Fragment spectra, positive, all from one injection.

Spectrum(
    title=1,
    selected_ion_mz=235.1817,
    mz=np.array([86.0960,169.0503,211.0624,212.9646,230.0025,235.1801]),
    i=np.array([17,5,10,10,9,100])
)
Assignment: Ion formula C14H23N2O+; adduct and structure open. This scan alone may not settle the call. It comes off at 2.3 min.

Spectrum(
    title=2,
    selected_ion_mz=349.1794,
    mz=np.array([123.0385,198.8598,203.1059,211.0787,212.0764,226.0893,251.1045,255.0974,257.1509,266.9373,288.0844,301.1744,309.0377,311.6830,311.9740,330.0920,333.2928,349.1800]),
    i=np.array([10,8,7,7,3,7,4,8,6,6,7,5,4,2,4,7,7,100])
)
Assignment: Best ion formula, uncertain: C18H30NaO3S+. Another ion of the same compound would help confirm this. It comes off at 2.5 min.

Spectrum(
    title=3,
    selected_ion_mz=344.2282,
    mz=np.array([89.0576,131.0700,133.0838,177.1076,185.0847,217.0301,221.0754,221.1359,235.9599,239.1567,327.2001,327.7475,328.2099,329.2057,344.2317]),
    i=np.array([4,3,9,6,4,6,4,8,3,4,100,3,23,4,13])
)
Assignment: heptaethylene glycol, OCCOCCOCCOCCOCCOCCOCCO; C14H30O8, [M+NH4]+. No standard was run. Class: Organooxygen compounds. This scan alone may not settle the call. It comes off at 2.5 min.
Fragment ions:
327.2001: C14H31O8+ (loss of NH3)
Structure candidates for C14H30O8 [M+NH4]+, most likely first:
heptaethylene glycol, OCCOCCOCCOCCOCCOCCOCCO: 0.91
none of these: 0.09

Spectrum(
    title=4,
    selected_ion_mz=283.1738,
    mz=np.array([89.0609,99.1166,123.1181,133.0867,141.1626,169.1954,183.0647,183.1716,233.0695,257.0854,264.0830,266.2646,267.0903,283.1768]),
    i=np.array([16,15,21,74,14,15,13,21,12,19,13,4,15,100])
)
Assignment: Ion formula C12H27O7+; adduct and structure open. This scan alone may not settle the call. It comes off at 2.3 min.

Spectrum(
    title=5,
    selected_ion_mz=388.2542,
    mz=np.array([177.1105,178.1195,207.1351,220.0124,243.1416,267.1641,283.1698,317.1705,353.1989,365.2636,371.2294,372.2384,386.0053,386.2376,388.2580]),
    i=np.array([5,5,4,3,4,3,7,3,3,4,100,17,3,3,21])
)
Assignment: Likely Octaethylene glycol, OCCOCCOCCOCCOCCOCCOCCOCCO (C16H34O9, [M+NH4]+). Class: Organooxygen compounds. This scan alone may not settle the call. It comes off at 2.6 min.
Fragment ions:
371.2294: C16H35O9+ (loss of NH3)
388.2580: precursor
Structure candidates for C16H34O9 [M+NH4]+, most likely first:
Octaethylene glycol, OCCOCCOCCOCCOCCOCCOCCOCCO: 0.85
none of these: 0.15

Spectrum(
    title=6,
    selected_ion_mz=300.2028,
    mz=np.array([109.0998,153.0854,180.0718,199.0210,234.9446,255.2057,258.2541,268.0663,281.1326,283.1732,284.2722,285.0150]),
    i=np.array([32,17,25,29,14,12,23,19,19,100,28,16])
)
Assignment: Best ion formula, uncertain: C12H30NO7+. This scan alone may not settle the call. It comes off at 2.3 min.

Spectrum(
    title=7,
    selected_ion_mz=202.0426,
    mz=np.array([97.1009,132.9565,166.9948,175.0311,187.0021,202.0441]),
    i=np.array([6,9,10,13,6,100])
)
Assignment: Thiabendazole, c1ccc2[nH]c(-c3cscn3)nc2c1; C10H7N3S, [M+H]+. No standard was run. It comes off at 2.3 min.

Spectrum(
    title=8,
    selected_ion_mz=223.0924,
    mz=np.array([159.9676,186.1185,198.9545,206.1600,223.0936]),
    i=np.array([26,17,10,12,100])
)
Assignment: Best ion formula, uncertain: C10H16NaO4+. This scan alone may not settle the call. It comes off at 2.2 min.

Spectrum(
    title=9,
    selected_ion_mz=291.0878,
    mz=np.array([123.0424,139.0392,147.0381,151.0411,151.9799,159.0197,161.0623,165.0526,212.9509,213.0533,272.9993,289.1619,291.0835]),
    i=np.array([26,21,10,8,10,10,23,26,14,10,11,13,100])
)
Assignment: C15H15O6+; most likely C15H14O6 as [M+H]+. No structure assigned. It comes off at 2.3 min.

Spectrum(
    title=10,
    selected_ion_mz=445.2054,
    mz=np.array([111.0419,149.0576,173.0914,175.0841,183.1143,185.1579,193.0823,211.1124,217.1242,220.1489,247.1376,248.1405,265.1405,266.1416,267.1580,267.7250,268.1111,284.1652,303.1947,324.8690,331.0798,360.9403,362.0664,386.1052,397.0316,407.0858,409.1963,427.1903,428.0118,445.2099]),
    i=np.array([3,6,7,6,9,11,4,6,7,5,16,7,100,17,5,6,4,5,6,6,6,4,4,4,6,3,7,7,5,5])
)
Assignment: C21H33O10+; most likely C21H32O10 as [M+H]+. No structure assigned. Much of the strong signal is not assigned to this ion. It comes off at 2.7 min.

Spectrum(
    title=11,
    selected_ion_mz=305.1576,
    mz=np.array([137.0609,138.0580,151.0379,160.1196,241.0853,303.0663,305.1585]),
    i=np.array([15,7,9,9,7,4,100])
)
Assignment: Ion formula C12H26NaO7+; adduct and structure open. Another ion of the same compound would help confirm this. It comes off at 2.3 min.

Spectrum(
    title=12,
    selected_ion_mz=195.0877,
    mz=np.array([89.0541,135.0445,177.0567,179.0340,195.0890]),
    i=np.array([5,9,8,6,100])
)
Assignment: Best ion formula, uncertain: C8H11N4O2+. It comes off at 2.4 min.

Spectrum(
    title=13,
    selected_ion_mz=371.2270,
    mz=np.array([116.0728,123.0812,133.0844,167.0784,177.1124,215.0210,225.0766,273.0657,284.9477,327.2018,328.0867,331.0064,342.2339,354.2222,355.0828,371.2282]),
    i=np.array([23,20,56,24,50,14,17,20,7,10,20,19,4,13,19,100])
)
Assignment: Best ion formula, uncertain: C16H35O9+. It comes off at 2.6 min.

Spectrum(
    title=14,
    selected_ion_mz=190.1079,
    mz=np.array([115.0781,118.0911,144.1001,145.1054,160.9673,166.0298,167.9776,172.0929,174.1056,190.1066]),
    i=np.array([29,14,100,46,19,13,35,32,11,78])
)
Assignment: Ion formula C8H16NO4+; adduct and structure open. This scan alone may not settle the call. Much of the strong signal is not assigned to this ion. It comes off at 2.2 min.

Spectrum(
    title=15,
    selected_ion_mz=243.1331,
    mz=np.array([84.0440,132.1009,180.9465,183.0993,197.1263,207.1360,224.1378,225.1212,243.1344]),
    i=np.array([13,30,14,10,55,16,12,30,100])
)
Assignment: Ion formula C11H19N2O4+; adduct and structure open. This scan alone may not settle the call. It comes off at 2.5 min.

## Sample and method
Organism or sample type: Homo sapiens
Instrument: maXis
Preparation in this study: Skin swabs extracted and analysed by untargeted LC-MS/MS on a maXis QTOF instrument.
Material: skin swab
Clinical group: healthy
Project: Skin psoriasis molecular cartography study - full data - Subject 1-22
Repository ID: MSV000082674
